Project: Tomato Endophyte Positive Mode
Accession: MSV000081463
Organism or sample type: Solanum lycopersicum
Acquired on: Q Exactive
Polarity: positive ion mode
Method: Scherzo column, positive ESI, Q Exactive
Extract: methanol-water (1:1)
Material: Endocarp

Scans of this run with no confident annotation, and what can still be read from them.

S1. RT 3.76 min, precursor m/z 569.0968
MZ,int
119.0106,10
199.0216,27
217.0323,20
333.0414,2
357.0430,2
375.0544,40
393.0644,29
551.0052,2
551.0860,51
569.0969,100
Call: Tentatively Trigalacturonic acid, O=C(O)C1OC(OC2C(C(=O)O)OC(OC3C(C(=O)O)OC(O)C(O)C3O)C(O)C2O)C(O)C(O)C1O or a related isomer (C18H26O19, [M+Na]+). Confidence 0.65.
Possible structures for C18H26O19 [M+Na]+ (probability): 0.65 Trigalacturonic acid, O=C(O)C1OC(OC2C(C(=O)O)OC(OC3C(C(=O)O)OC(O)C(O)C3O)C(O)C2O)C(O)C(O)C1O | 0.07 O=CC(O)C(O)C(OC1OC(C(=O)O)C(OC2OC(C(=O)O)C(O)C(O)C2O)C(O)C1O)C(O)C(=O)O | 0.28 something else
Peak assignments: 569.0969 = precursor | 551.0860 = C18H24NaO18+ | 393.0644 = C12H18NaO13+ | 375.0544 = C12H16NaO12+ | 217.0323 = C6H10NaO7+ | 199.0216 = C6H8NaO6+ | 119.0106 = C5H4NaO2+

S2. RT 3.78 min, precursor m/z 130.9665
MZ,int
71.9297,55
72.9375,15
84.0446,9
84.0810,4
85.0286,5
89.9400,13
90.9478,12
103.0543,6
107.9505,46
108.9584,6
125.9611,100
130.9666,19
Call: Likely inorganic or metal-containing ion. Confidence 0.80.

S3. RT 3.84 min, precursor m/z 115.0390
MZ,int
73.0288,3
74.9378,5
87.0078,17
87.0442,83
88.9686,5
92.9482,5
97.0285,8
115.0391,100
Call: C5H7O3+; most likely C5H6O3 as [M+H]+. No structure assigned. Confidence 0.88.
Possible structures for C5H6O3 [M+H]+ (probability): 0.10 2,3-dihydro-1,4-dioxepin-5-one, O=C1C=COCCO1 | 0.03 2H-pyran-4,5-diol, OC1=CCOC=C1O | 0.87 something else
Peak assignments: 115.0391 = precursor | 97.0285 = C5H5O2+ | 87.0442 = C4H7O2+ | 87.0078 = C3H3O3+

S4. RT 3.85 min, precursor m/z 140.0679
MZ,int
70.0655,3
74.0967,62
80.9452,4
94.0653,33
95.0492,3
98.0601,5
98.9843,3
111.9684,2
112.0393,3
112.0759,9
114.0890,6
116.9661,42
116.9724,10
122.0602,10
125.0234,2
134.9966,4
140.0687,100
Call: Likely inorganic or metal-containing ion. A better scan would help confirm this. Confidence 0.76.

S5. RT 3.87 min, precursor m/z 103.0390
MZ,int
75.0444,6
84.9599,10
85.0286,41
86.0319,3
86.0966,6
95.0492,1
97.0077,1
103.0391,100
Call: Neutral losses: H2O to 85.0286, CO to 75.0444. Fragments with one fitting formula: 85.0286 C4H5O2+, 75.0444 C3H7O2+.

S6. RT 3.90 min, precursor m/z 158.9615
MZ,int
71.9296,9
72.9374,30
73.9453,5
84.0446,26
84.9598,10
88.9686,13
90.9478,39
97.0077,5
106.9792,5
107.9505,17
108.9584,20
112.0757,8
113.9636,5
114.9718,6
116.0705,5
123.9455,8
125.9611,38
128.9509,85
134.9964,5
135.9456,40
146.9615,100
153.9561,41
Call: Likely inorganic or metal-containing ion. Confidence 0.80.

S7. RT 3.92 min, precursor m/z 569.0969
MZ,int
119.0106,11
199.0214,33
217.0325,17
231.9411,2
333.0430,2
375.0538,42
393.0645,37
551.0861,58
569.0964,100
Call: Tentatively Trigalacturonic acid, O=C(O)C1OC(OC2C(C(=O)O)OC(OC3C(C(=O)O)OC(O)C(O)C3O)C(O)C2O)C(O)C(O)C1O or a related isomer (C18H26O19, [M+Na]+). Confidence 0.65.
Possible structures for C18H26O19 [M+Na]+ (probability): 0.65 Trigalacturonic acid, O=C(O)C1OC(OC2C(C(=O)O)OC(OC3C(C(=O)O)OC(O)C(O)C3O)C(O)C2O)C(O)C(O)C1O | 0.07 O=CC(O)C(O)C(OC1OC(C(=O)O)C(OC2OC(C(=O)O)C(O)C(O)C2O)C(O)C1O)C(O)C(=O)O | 0.28 something else
Peak assignments: 569.0964 = precursor | 551.0861 = C18H24NaO18+ | 393.0645 = C12H18NaO13+ | 375.0538 = C12H16NaO12+ | 333.0430 = C10H14NaO11+ | 217.0325 = C6H10NaO7+ | 199.0214 = C6H8NaO6+ | 119.0106 = C5H4NaO2+

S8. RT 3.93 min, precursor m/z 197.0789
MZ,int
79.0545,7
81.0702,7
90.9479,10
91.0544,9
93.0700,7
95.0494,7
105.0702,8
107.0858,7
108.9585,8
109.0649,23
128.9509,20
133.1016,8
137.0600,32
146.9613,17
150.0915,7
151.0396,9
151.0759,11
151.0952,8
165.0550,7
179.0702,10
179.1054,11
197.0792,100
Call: Best ion formula, uncertain: C8H14NaO4+.

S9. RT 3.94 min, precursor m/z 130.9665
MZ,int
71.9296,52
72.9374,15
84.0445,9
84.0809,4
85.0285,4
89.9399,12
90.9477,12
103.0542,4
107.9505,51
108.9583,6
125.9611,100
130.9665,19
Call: Likely inorganic or metal-containing ion. Confidence 0.80.

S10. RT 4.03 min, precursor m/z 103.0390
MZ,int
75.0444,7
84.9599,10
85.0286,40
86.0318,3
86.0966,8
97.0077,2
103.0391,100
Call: Neutral losses: H2O to 85.0286, CO to 75.0444. Fragments with one fitting formula: 85.0286 C4H5O2+, 75.0444 C3H7O2+.

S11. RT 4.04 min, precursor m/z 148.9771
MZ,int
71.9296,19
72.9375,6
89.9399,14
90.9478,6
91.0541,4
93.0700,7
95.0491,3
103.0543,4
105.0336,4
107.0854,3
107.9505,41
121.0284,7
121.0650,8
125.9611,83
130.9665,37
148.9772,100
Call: Probably not a sample metabolite as such: iron adduct ion, FeC2H7NO3+. Confidence 0.97.

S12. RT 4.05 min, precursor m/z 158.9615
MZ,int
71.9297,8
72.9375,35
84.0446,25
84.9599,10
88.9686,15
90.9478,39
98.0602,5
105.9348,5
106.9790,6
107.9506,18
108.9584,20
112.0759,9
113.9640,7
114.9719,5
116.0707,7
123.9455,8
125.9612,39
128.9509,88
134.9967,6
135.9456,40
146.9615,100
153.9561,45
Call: Likely inorganic or metal-containing ion. Confidence 0.80.

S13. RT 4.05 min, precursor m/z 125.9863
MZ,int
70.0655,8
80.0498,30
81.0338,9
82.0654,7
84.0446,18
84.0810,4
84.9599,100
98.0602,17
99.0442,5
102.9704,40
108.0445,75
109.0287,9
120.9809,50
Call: Probably not a sample metabolite as such: calcium adduct ion, CaC3H4NO2+. Confidence 0.65.

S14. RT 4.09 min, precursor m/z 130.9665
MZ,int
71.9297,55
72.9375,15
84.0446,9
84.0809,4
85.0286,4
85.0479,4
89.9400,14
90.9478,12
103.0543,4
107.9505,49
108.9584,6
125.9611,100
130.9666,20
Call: Likely inorganic or metal-containing ion. Confidence 0.80.

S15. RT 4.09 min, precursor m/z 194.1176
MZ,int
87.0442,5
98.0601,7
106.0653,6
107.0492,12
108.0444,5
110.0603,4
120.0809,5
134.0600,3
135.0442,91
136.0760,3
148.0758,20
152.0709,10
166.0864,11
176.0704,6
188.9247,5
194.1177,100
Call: C11H16NO2+; most likely C11H15NO2 as [M+H]+. No structure assigned. Confidence 0.84.
Possible structures (probability): 0.05 isoproterenol, CC(C)NCC(O)c1ccc(O)c(O)c1 as [M+H-H2O]+ | 0.05 2-phenyl-2-(propylamino)acetic acid, CCCNC(C(=O)O)c1ccccc1 as [M+H]+ | 0.03 2-phenyl-2-(propan-2-ylamino)acetic acid, CC(C)NC(C(=O)O)c1ccccc1 as [M+H]+ | 0.87 something else
Peak assignments: 194.1177 = precursor | 166.0864 = C9H12NO2+ | 152.0709 = C8H10NO2+ | 148.0758 = C9H10NO+ | 135.0442 = C8H7O2+ | 120.0809 = C8H10N+ | 110.0603 = C6H8NO+ | 108.0444 = C6H6NO+ | 107.0492 = C7H7O+ | 106.0653 = C7H8N+ | 98.0601 = C5H8NO+ | 87.0442 = C4H7O2+

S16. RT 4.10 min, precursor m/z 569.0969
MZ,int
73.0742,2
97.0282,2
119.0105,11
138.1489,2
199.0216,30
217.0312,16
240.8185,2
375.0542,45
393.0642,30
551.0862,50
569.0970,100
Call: Tentatively Trigalacturonic acid, O=C(O)C1OC(OC2C(C(=O)O)OC(OC3C(C(=O)O)OC(O)C(O)C3O)C(O)C2O)C(O)C(O)C1O or a related isomer (C18H26O19, [M+Na]+). Confidence 0.65.
Possible structures for C18H26O19 [M+Na]+ (probability): 0.65 Trigalacturonic acid, O=C(O)C1OC(OC2C(C(=O)O)OC(OC3C(C(=O)O)OC(O)C(O)C3O)C(O)C2O)C(O)C(O)C1O | 0.07 O=CC(O)C(O)C(OC1OC(C(=O)O)C(OC2OC(C(=O)O)C(O)C(O)C2O)C(O)C1O)C(O)C(=O)O | 0.28 something else
Peak assignments: 569.0970 = precursor | 551.0862 = C18H24NaO18+ | 393.0642 = C12H18NaO13+ | 375.0542 = C12H16NaO12+ | 217.0312 = C6H10NaO7+ | 199.0216 = C6H8NaO6+ | 119.0105 = C5H4NaO2+ | 97.0282 = C5H5O2+

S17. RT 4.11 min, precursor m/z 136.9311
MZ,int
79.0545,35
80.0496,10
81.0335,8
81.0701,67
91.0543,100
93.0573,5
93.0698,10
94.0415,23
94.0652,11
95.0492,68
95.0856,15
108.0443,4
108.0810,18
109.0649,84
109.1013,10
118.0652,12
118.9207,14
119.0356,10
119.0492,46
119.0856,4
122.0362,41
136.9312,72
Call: Neutral losses: H2O to 118.9207.

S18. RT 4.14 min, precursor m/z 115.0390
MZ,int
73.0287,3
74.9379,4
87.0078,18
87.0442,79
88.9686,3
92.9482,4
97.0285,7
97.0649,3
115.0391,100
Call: C5H7O3+; most likely C5H6O3 as [M+H]+. No structure assigned. Confidence 0.89.
Possible structures for C5H6O3 [M+H]+ (probability): 0.10 2,3-dihydro-1,4-dioxepin-5-one, O=C1C=COCCO1 | 0.03 2H-pyran-4,5-diol, OC1=CCOC=C1O | 0.87 something else
Peak assignments: 115.0391 = precursor | 97.0285 = C5H5O2+ | 87.0442 = C4H7O2+ | 87.0078 = C3H3O3+

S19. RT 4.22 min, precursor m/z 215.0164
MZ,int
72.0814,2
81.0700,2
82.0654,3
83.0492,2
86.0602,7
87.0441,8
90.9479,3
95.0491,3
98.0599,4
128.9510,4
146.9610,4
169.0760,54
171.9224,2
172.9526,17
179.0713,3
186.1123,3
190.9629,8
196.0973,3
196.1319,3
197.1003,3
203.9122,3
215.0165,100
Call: Best ion formula, uncertain: C6H8NaO7+. A better scan would help confirm this.

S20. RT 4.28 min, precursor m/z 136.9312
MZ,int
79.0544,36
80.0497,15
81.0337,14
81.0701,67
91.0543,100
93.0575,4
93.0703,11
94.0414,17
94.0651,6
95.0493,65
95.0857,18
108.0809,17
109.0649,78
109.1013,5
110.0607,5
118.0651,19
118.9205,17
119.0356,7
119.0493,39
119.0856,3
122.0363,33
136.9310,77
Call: Neutral losses: H2O to 118.9205.

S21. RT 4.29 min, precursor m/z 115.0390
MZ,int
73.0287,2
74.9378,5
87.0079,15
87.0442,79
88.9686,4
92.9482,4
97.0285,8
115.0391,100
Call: C5H7O3+; most likely C5H6O3 as [M+H]+. No structure assigned. Confidence 0.89.
Possible structures for C5H6O3 [M+H]+ (probability): 0.10 2,3-dihydro-1,4-dioxepin-5-one, O=C1C=COCCO1 | 0.03 2H-pyran-4,5-diol, OC1=CCOC=C1O | 0.87 something else
Peak assignments: 115.0391 = precursor | 97.0285 = C5H5O2+ | 87.0442 = C4H7O2+ | 87.0079 = C3H3O3+

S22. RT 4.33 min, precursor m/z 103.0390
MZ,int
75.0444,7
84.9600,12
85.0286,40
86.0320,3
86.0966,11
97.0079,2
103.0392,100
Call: Neutral losses: H2O to 85.0286, CO to 75.0444. Fragments with one fitting formula: 85.0286 C4H5O2+, 75.0444 C3H7O2+.
